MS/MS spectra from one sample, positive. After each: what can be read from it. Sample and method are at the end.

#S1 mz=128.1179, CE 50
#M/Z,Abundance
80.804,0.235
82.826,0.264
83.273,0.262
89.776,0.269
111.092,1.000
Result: Composition C6H14N3+; not identified further. This scan alone may not settle the call. Much of the strong signal is not assigned to this ion. Retention time: 52 s.

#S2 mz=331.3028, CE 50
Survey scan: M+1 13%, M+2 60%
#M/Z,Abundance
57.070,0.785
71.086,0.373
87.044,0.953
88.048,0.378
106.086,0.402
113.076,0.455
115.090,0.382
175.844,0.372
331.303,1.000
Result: Composition C19H40NO3+; not identified further. The selected precursor is its M+1 isotope peak. (p = 0.96). Retention time: 52 s.

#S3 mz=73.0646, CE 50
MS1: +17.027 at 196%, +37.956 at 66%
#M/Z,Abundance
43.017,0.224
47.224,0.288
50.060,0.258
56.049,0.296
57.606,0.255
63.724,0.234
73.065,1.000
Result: Ion formula probably C4H9O+. May be an in-source fragment. Much of the strong signal is not assigned to this ion. Retention time: 52 s.

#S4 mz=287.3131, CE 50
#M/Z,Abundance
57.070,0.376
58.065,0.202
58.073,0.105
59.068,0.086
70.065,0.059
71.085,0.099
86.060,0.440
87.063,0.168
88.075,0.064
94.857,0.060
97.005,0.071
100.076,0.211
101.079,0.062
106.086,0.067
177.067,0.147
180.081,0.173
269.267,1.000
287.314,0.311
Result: Not annotated. The spectrum may be mixed. Retention time: 53 s.

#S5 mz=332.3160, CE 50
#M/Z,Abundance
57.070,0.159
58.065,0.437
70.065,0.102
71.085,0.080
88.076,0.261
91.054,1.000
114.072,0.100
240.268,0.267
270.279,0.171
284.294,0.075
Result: Ion formula probably C19H42NO3+. (p = 0.80) The spectrum may be mixed. Retention time: 53 s.
Assigned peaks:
284.294 = C18H38NO+ (CH4O2 lost)
270.279 = C17H36NO+ (C2H6O2 lost)
240.268 = C16H34N+ (C3H8O3 lost)
91.054 = C7H7+
88.076 = C4H10NO+
71.085 = C5H11+
70.065 = C4H8N+
58.065 = C3H8N+
57.070 = C4H9+

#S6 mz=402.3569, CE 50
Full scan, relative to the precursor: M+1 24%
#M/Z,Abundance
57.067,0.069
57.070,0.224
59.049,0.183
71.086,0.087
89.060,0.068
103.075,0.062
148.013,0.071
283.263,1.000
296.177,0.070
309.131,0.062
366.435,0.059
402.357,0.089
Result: Ion formula probably C23H48NO4+. (p = 0.59). Retention time: 53 s.
Assigned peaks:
402.357 = C23H48NO4+ (precursor)
283.263 = C18H35O2+
103.075 = C5H11O2+
71.086 = C5H11+
59.049 = C3H7O+
57.070 = C4H9+

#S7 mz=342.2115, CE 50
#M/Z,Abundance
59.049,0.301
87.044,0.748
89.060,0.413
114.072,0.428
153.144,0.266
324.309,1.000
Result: Composition C14H32NO8+; not identified further. This scan alone may not settle the call. Much of the strong signal is not assigned to this ion. The spectrum may be mixed. Retention time: 54 s.

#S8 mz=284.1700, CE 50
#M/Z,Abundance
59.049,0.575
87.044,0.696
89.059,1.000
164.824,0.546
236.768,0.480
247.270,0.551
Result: Ion C11H26NO7+, likely [M+NH4]+ of C11H22O7; structure open. Class: Carboxylic acids and derivatives. This scan alone may not settle the call. (p = 0.88). Retention time: 54 s.
Assigned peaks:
89.059 = C4H9O2+
87.044 = C4H7O2+
59.049 = C3H7O+
Structure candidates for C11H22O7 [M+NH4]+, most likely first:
O=COCCOCCOCCOCCOCCO (in silico) 17%
other 83%

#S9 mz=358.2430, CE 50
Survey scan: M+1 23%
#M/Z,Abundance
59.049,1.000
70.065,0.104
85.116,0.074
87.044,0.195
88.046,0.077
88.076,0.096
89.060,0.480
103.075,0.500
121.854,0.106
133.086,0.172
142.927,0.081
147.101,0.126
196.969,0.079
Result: Likely COCCOCCOCCOCCOCCOCCOCCO (C15H32O8, [M+NH4]+). (p = 0.76). Retention time: 54 s.
Assigned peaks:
147.101 = C7H15O3+ (*CCOCCOCCOC)
133.086 = C6H13O3+
103.075 = C5H11O2+ (*CCOCCOC)
89.060 = C4H9O2+
87.044 = C4H7O2+
59.049 = C3H7O+
Structure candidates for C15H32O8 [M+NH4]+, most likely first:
COCCOCCOCCOCCOCCOCCOCCO 76%
other 24%

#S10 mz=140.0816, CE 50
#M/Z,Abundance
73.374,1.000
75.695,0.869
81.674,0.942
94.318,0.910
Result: Ion formula probably C6H10N3O+. Another ion of the same compound would help confirm this. Much of the strong signal is not assigned to this ion. Retention time: 54 s.

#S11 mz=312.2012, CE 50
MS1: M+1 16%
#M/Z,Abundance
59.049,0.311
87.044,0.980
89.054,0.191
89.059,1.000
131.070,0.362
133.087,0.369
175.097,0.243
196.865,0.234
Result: Ion C13H30NO7+, likely [M+NH4]+ of C13H26O7; structure open. (p = 0.77). Retention time: 54 s.
Assigned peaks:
133.087 = C6H13O3+
131.070 = C6H11O3+
89.059 = C4H9O2+
87.044 = C4H7O2+
59.049 = C3H7O+
Structure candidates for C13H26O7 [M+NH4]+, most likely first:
COCCOCCOCCOCCOCCC(=O)OC 29%
OCCOCCOCCOCCOCCOCC1CO1 4%
COCCOCCOCCOCCOCCOCC=O 4%
other 63%

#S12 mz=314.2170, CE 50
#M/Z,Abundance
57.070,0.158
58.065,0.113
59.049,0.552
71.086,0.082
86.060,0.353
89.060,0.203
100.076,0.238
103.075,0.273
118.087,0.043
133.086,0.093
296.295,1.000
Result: Composition C13H32NO7+; not identified further. Class: Organooxygen compounds. This scan alone may not settle the call. (p = 0.98) The spectrum may be mixed. Retention time: 54 s.
Assigned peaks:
133.086 = C6H13O3+
103.075 = C5H11O2+
89.060 = C4H9O2+
71.086 = C5H11+
59.049 = C3H7O+
57.070 = C4H9+

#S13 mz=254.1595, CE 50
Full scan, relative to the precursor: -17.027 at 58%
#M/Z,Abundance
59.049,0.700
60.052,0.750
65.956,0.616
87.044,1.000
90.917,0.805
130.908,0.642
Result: Ion formula probably C10H24NO6+. This scan alone may not settle the call. Much of the strong signal is not assigned to this ion. Retention time: 54 s.

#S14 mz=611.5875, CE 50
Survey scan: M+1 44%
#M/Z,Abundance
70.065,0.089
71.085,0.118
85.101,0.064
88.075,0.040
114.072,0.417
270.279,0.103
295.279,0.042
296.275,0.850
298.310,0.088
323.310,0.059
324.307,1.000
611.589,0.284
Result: Not annotated. Retention time: 55 s.

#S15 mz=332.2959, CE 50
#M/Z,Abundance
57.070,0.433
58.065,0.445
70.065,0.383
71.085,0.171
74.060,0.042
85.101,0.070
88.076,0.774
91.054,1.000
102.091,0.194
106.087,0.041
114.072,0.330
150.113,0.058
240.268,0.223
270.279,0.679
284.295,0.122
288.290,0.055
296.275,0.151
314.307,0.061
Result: Not annotated. The spectrum may be mixed. Retention time: 55 s.

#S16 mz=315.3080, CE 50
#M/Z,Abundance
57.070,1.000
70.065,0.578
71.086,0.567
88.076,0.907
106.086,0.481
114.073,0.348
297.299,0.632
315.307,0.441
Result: Composition C19H40NO2+; not identified further. The selected precursor is its M+1 isotope peak. (p = 0.94). Retention time: 55 s.

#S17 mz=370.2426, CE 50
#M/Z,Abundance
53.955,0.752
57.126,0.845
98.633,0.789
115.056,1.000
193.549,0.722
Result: Composition C16H36NO8+; not identified further. This scan alone may not settle the call. Much of the strong signal is not assigned to this ion. Retention time: 55 s.

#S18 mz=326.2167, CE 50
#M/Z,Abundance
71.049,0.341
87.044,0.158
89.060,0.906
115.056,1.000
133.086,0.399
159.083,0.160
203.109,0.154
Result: Ion formula probably C14H32NO7+. Another ion of the same compound would help confirm this. (p = 0.88). Retention time: 55 s.
Assigned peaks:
133.086 = C6H13O3+
89.060 = C4H9O2+
87.044 = C4H7O2+
71.049 = C4H7O+

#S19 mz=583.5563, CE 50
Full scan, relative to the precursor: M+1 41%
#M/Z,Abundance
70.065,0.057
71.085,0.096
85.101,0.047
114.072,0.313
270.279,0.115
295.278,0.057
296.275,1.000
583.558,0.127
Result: No annotation. Retention time: 56 s.

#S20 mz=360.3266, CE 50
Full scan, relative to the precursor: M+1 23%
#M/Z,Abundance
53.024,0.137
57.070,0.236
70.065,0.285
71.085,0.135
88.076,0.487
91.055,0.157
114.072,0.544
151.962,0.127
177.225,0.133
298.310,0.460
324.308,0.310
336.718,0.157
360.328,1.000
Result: No annotation. Retention time: 58 s.

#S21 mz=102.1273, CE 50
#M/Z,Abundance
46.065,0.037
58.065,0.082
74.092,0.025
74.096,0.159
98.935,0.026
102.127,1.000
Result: Tentatively Triethylamine, CCN(CC)CC or a related isomer (C6H15N, [M+H]+). (p = 0.51). Retention time: 58 s.
Assigned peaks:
102.127 = C6H16N+ (precursor)
74.096 = C4H12N+ (C2H4 lost)
58.065 = C3H8N+ (C3H8 lost)
46.065 = C2H8N+ (C4H8 lost)
Structure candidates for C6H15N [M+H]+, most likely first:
Triethylamine, CCN(CC)CC 47%
other 53%

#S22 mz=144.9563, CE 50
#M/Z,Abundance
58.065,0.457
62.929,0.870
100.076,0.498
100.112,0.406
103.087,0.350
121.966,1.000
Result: Reads as inorganic or metal-containing ion. (p = 0.80). Retention time: 58 s.

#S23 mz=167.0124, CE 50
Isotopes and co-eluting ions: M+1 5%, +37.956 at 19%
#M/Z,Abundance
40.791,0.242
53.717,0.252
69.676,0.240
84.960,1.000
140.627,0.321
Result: Likely calcium adduct ion: CaC5H7N2O2+. This scan alone may not settle the call. (p = 0.85). Retention time: 59 s.

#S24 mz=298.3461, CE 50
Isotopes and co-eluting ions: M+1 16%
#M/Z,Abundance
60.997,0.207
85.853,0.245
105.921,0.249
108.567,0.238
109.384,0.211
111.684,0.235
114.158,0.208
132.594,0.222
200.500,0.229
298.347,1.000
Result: Composition C20H44N+; not identified further. This scan alone may not settle the call. Much of the strong signal is not assigned to this ion. Retention time: 59 s.

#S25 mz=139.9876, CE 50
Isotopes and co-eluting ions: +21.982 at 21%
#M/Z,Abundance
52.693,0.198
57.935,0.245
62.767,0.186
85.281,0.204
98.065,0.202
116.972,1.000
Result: Reads as inorganic or metal-containing ion. This scan alone may not settle the call. (p = 0.78). Retention time: 60 s.

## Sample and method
Instrument: Thermo Orbitrap Exploris 240
Run type: blank
Project: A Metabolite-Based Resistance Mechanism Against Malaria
